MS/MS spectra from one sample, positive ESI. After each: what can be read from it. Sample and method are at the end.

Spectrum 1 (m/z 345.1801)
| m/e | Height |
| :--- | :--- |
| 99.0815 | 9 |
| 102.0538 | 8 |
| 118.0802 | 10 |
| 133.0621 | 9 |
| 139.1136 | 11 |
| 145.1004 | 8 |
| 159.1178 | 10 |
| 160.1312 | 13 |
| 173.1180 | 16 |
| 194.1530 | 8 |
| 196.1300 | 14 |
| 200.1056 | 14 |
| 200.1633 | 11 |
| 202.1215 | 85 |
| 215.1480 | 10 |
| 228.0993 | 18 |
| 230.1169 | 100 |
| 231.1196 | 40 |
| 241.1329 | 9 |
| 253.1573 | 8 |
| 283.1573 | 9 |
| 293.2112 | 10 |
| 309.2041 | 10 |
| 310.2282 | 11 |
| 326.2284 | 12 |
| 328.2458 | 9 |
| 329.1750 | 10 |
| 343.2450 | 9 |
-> Likely formula C19H24N2O4 ([M+H]+, ion C19H25N2O4+). Observed at 230 s.

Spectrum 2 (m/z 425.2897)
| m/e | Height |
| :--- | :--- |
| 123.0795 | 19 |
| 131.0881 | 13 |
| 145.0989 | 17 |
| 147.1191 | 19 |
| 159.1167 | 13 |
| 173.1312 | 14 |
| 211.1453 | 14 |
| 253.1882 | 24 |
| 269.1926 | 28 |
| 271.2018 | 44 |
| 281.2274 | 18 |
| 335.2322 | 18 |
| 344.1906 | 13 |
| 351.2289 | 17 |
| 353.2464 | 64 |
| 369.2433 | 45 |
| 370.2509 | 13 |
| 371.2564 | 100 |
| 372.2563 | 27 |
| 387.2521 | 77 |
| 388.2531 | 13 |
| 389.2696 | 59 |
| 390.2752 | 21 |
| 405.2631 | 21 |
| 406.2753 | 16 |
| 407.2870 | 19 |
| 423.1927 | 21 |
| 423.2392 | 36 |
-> Ion formula probably C24H41O6+. Observed at 225 s.

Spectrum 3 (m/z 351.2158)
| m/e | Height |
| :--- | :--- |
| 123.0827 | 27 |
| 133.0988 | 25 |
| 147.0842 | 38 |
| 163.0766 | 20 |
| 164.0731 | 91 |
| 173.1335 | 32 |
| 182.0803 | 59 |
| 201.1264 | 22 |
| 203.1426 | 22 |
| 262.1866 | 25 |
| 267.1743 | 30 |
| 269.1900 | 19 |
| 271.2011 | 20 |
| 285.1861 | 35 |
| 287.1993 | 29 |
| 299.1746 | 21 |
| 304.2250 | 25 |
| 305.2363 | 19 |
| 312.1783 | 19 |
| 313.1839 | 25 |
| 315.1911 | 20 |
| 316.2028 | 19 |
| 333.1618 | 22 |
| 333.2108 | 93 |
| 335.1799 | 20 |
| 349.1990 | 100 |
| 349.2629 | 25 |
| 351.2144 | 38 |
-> The ion is C20H31O5+. Observed at 225 s.

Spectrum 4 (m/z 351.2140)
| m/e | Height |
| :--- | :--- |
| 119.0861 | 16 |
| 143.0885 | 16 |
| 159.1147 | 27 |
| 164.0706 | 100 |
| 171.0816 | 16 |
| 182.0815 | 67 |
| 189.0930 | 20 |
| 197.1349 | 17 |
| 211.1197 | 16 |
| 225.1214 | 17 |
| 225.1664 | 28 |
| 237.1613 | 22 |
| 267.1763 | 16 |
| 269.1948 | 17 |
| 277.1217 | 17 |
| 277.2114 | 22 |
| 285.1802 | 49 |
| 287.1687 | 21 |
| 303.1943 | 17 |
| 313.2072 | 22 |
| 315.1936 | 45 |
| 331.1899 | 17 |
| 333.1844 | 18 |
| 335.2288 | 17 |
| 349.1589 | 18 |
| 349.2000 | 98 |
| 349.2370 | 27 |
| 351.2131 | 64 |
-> Mass differences fit 2 H2O to 315.1936. Small ions: 119.0861 C9H11+. Formula: undetermined. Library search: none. Observed at 224 s.

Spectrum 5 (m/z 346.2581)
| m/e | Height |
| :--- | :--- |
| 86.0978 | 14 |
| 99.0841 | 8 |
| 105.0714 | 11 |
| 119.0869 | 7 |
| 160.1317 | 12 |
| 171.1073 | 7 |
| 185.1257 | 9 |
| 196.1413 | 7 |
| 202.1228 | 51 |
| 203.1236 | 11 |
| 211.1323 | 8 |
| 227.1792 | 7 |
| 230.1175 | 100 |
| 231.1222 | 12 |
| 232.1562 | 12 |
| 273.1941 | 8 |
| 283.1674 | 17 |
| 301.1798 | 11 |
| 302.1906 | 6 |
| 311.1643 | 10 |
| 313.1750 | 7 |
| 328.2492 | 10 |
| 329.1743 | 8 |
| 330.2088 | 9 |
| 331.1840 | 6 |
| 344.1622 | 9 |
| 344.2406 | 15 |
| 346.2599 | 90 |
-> Ion formula probably C18H36NO5+. This scan alone may not settle the call. Much of the strong signal is not assigned to this ion. Observed at 222 s.

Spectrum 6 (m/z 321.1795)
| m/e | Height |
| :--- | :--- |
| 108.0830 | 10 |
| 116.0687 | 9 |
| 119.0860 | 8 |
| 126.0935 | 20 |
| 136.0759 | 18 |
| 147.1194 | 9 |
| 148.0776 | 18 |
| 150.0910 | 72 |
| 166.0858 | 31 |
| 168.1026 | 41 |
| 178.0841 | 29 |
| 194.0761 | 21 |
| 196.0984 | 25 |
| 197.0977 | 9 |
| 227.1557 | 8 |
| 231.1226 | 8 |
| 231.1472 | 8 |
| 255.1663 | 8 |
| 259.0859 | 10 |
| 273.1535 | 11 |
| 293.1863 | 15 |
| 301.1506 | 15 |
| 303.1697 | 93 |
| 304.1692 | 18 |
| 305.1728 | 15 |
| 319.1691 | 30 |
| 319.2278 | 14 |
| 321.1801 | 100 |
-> Likely formula C17H24N2O4 ([M+H]+, ion C17H25N2O4+). This scan alone may not settle the call. (p = 0.77). Observed at 223 s.
Annotated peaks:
- 119.0860 C9H11+
- 136.0759 C8H10NO+ (loss of C9H15NO3)
- 150.0910 C9H12NO+ (loss of C8H13NO3)
- 166.0858 C9H12NO2+ (loss of C8H13NO2)
- 168.1026 C9H14NO2+ (loss of C8H11NO2)
- 227.1557 C15H19N2+ (loss of C2H6O4)
- 293.1863 C16H25N2O3+ (loss of CO)
- 303.1697 C17H23N2O3+ (loss of H2O)
- 321.1801 C17H25N2O4+ precursor

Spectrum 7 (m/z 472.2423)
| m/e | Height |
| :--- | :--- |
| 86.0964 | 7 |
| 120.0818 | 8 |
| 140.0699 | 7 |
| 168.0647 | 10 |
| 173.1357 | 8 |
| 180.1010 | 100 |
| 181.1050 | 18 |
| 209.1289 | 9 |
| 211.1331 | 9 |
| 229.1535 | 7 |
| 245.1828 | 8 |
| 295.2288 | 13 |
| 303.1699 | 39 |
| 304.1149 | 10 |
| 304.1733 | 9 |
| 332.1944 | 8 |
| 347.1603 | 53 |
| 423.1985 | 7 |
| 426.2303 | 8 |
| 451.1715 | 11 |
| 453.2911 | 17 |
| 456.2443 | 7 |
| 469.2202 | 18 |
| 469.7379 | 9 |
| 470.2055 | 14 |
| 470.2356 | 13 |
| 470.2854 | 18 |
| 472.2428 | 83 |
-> Small ions: 120.0818 C8H10N+, 86.0964 C5H12N+. Formula: undetermined. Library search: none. Observed at 233 s.

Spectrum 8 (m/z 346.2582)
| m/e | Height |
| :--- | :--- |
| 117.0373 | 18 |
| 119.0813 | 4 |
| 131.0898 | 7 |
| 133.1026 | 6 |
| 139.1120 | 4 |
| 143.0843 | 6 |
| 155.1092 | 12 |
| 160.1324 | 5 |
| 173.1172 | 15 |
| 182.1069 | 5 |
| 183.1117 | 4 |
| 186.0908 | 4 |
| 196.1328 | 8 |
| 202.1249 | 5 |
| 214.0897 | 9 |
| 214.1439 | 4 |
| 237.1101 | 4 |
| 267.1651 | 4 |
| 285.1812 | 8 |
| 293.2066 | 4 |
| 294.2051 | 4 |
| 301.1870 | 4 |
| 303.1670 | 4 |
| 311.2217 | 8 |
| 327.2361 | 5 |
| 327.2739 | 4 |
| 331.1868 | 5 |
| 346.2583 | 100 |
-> Ion formula probably C18H36NO5+. This scan alone may not settle the call. Observed at 235 s.

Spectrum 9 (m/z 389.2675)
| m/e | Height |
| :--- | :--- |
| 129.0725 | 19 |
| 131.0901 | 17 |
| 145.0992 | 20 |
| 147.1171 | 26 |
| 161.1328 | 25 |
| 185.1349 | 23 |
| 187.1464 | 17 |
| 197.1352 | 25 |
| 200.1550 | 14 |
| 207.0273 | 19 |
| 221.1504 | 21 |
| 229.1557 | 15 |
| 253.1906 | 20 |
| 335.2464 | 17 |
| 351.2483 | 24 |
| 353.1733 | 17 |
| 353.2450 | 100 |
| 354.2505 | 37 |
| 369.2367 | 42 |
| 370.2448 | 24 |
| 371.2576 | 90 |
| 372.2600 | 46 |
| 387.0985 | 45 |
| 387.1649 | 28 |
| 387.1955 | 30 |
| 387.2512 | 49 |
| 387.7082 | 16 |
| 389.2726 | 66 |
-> Mass differences fit H2O to 371.2576. Small ions: 161.1328 C12H17+, 147.1171 C11H15+. Formula: undetermined. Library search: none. Observed at 231 s.

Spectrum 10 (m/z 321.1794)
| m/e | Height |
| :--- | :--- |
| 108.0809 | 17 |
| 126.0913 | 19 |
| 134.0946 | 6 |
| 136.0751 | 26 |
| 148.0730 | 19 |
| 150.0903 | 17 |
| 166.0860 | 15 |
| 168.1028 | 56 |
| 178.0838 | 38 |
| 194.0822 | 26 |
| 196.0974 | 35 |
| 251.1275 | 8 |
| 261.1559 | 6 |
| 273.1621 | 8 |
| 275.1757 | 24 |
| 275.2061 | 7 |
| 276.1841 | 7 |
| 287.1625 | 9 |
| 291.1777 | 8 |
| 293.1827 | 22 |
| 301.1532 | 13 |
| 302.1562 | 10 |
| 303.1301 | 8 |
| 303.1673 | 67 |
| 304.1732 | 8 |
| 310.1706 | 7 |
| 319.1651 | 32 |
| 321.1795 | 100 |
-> Likely formula C17H24N2O4 ([M+H]+, ion C17H25N2O4+). This scan alone may not settle the call. (p = 0.90). Observed at 222 s.
Annotated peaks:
- 108.0809 C7H10N+
- 126.0913 C7H12NO+ (loss of C10H13NO3)
- 136.0751 C8H10NO+ (loss of C9H15NO3)
- 166.0860 C9H12NO2+ (loss of C8H13NO2)
- 168.1028 C9H14NO2+ (loss of C8H11NO2)
- 194.0822 C10H12NO3+ (loss of C7H13NO)
- 196.0974 C10H14NO3+ (loss of C7H11NO)
- 251.1275 C14H19O4+ (loss of C3H6N2)
- 275.1757 C16H23N2O2+ (loss of CH2O2)
- 276.1841 C16H24N2O2+•
- 321.1795 C17H25N2O4+ precursor

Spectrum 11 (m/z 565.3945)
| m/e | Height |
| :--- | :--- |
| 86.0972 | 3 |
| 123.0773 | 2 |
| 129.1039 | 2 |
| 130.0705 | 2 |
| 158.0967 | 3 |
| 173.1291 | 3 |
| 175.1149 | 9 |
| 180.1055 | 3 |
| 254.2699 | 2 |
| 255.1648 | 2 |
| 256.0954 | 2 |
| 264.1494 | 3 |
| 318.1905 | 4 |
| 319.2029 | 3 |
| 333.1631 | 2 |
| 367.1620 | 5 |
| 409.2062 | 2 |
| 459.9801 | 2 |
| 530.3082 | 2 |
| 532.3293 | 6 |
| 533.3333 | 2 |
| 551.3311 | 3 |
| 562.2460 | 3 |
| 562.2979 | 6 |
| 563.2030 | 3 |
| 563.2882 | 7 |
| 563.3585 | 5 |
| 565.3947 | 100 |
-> Small ions: 158.0967 C11H12N+, 86.0972 C5H12N+. Often a marker: 86.0972 (leucine or isoleucine immonium); isomers are possible. Formula: undetermined. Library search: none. Observed at 226 s.

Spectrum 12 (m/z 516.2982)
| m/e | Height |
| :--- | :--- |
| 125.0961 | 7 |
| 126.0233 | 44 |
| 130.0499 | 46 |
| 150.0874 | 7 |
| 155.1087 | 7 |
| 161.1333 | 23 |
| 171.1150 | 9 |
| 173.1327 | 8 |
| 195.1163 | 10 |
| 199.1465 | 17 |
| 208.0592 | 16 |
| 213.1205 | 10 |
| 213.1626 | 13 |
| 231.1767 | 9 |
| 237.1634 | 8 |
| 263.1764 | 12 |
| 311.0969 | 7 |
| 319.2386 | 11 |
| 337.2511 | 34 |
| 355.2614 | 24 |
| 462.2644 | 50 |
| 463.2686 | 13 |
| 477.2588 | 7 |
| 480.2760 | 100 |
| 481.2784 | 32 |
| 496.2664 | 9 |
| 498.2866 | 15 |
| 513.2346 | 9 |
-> [M+H]+ of C26H45NO7S; best candidate, uncertain: taurohyocholic acid, CC(CCC(=O)NCCS(=O)(=O)O)C1CCC2C3C(O)C(O)C4CC(O)CCC4(C)C3CCC12C. (p = 0.53). Observed at 231 s.
Ranked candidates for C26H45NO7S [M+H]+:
- taurohyocholic acid, CC(CCC(=O)NCCS(=O)(=O)O)C1CCC2C3C(O)C(O)C4CC(O)CCC4(C)C3CCC12C: 53%
- CC(CCC(=O)NCCS(=O)(=O)O)C1CCC2C3CC(O)C4CC(O)CCC4(C)C3CC(O)C12C: 7%
- CC(CCC(=O)NCCS(=O)(=O)O)C1CCC2C3(O)CCC4CC(O)CCC4(C)C3CC(O)C12C: 5%
- other: 35%
Annotated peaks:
- 125.0961 C8H13O+
- 130.0499 C5H8NO3+
- 161.1333 C12H17+
- 173.1327 C13H17+
- 195.1163 C15H15+
- 231.1767 C13H27OS+
- 237.1634 C18H21+
- 337.2511 C24H33O+ (loss of C2H13NO6S)
- 355.2614 C24H35O2+ (loss of C2H11NO5S)
- 480.2760 C26H42NO5S+ (loss of 2 H2O)
- 498.2866 C26H44NO6S+ (loss of H2O)

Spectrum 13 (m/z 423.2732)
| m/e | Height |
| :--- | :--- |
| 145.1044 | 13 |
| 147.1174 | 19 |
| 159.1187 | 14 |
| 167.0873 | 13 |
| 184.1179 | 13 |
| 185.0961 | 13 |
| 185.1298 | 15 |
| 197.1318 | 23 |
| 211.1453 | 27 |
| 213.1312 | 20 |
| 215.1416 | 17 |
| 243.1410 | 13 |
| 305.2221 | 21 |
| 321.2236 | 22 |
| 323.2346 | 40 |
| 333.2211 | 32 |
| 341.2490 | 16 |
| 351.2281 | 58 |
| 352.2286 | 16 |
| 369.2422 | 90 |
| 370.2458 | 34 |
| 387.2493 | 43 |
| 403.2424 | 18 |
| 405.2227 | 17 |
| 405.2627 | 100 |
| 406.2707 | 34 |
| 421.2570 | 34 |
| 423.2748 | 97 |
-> The ion is C24H39O6+. This scan alone may not settle the call. Observed at 235 s.

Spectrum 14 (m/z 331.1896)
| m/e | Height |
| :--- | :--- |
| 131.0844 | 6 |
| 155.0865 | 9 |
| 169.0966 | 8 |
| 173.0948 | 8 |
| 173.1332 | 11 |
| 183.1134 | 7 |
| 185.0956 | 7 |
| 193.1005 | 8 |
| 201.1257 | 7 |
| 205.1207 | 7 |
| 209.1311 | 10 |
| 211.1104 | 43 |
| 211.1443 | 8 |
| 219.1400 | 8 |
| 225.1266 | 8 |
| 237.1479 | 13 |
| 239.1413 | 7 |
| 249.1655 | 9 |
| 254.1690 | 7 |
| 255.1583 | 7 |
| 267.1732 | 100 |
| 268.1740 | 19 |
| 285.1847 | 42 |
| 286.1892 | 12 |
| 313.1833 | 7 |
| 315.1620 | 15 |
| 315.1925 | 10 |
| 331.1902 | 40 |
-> The ion is C20H27O4+. This scan alone may not settle the call. (p = 0.98). Observed at 234 s.
Annotated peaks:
- 155.0865 C12H11+ (loss of C8H16O4)
- 173.1332 C13H17+ (loss of C7H10O4)
- 185.0956 C13H13O+ (loss of C7H14O3)
- 225.1266 C16H17O+ (loss of C4H10O3)
- 237.1479 C14H21O3+ (loss of C6H6O)
- 249.1655 C19H21+ (loss of CH6O4)
- 255.1583 C14H23O4+ (loss of C6H4)
- 267.1732 C19H23O+ (loss of CH2O2 + H2O)
- 285.1847 C19H25O2+ (loss of CH2O2)
- 331.1902 C20H27O4+ precursor

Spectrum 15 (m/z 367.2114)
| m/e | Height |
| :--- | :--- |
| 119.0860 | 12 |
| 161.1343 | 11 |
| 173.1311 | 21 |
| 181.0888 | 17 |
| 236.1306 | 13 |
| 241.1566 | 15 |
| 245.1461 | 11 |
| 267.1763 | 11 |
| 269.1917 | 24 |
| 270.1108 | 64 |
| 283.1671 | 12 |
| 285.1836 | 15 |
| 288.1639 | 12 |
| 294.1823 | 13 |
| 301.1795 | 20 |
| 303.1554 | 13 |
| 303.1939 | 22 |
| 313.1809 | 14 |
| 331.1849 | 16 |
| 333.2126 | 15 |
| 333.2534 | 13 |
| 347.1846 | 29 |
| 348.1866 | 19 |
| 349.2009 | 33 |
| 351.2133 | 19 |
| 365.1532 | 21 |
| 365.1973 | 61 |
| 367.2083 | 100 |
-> Mass differences fit H2O to 349.2009, 3 H2O to 313.1809. Candidate ion formulas, none certain: C20H31O6+ (score 0.90, explains 56%). The first would be C20H30O6 as [M+H]+. Assuming C20H31O6+: main product ions: 349.2009 C20H29O5+, 313.1809 C20H25O3+, 303.1939 C19H27O3+, 301.1795 C19H25O3+, 285.1836 C19H25O2+, 269.1917 C19H25O+, 267.1763 C19H23O+, 119.0860 C9H11+. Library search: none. Observed at 222 s.

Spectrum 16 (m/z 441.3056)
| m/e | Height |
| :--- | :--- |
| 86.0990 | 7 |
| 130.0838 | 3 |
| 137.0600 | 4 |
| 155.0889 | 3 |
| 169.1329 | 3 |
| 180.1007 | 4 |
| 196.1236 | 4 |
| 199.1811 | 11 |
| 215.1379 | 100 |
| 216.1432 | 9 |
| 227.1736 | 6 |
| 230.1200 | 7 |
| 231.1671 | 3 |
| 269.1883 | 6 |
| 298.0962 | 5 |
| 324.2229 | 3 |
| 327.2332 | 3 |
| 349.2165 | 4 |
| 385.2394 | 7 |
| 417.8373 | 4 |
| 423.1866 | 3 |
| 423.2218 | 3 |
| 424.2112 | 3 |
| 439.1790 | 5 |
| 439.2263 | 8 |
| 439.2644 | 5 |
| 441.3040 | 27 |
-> Likely formula C22H40N4O5 ([M+H]+, ion C22H41N4O5+). This scan alone may not settle the call. (p = 0.87). Observed at 227 s.
Ranked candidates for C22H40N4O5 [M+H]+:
- CCC(C)C(NC(=O)C(N)CC(C)C)C(=O)N1CCCC1C(=O)NC(C(=O)O)C(C)C (in silico): 4%
- CC(C)CC(N)C(=O)NC(CC(C)C)C(=O)N1CCCC1C(=O)NC(C(=O)O)C(C)C (in silico): 4%
- CCC(C)C(N)C(=O)NC(C(=O)N1CCCC1C(=O)NC(C(=O)O)C(C)C)C(C)CC (in silico): 3%
- other: 89%
Annotated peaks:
- 199.1811 C11H23N2O+
- 215.1379 C10H19N2O3+
- 441.3040 C22H41N4O5+ precursor

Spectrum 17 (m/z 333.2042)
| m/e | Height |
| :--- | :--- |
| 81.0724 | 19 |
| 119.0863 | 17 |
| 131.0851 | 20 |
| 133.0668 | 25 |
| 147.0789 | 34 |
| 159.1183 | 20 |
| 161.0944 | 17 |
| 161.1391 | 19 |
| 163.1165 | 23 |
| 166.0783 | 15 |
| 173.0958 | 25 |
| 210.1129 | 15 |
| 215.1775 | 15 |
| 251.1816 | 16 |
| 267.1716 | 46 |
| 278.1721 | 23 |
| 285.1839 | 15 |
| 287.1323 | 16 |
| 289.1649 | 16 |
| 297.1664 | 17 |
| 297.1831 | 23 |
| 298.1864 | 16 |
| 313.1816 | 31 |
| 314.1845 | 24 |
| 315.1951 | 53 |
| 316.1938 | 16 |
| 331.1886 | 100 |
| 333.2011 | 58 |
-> Mass differences fit H2O to 315.1951, 2 H2O to 297.1831. Small ions: 161.1391 C6H17N4O+, 131.0851 C10H11+, 119.0863 C9H11+. Formula: undetermined. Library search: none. Observed at 221 s.

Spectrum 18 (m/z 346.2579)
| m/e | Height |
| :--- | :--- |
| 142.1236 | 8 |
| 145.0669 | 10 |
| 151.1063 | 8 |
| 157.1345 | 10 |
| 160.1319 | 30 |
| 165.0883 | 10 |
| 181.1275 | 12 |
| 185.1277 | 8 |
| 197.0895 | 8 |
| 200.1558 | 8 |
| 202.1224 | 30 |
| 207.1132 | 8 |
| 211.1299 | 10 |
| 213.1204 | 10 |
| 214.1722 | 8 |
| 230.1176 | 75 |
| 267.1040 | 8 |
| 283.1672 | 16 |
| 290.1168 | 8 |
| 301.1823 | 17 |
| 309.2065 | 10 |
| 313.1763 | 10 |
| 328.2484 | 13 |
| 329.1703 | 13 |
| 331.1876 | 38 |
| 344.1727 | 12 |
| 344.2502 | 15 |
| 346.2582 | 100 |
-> Ion formula probably C18H36NO5+. The call may need more than this one scan. Much of the strong signal is not assigned to this ion. Observed at 221 s.

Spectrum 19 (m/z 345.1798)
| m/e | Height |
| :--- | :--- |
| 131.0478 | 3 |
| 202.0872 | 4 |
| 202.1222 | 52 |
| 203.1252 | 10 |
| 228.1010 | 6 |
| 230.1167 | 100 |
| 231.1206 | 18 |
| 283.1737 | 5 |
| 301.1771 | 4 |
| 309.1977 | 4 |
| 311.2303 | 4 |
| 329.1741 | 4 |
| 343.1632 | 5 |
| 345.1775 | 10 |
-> Likely formula C19H24N2O4 ([M+H]+, ion C19H25N2O4+). (p = 0.72). Observed at 228 s.
Ranked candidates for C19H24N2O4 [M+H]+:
- CC(C)C(NC(=O)C=Cc1ccccc1)C(=O)N1CCCC1C(=O)O: 16%
- O=C(O)C1CCCN1C(=O)C1CCCN1C(=O)CCc1ccccc1 (in silico): 7%
- other: 77%
Annotated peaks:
- 202.0872 C12H12NO2+ (loss of C7H13NO2)
- 202.1222 C13H16NO+ (loss of C6H9NO3)
- 228.1010 C14H14NO2+ (loss of C5H11NO2)
- 230.1167 C14H16NO2+ (loss of C5H9NO2)
- 345.1775 C19H25N2O4+ precursor

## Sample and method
Source: Mus musculus
Instrument: maXis
Sample metadata: antibiotics: none; strain: FVB; material: feces; time: 5 months; method: reverse phase C18, ESI positive, maXis Impact HD; health: NASH driven HCC, TGFbrko; extract: ethanol-water (9:1); treatment: high-fat diet
Dataset: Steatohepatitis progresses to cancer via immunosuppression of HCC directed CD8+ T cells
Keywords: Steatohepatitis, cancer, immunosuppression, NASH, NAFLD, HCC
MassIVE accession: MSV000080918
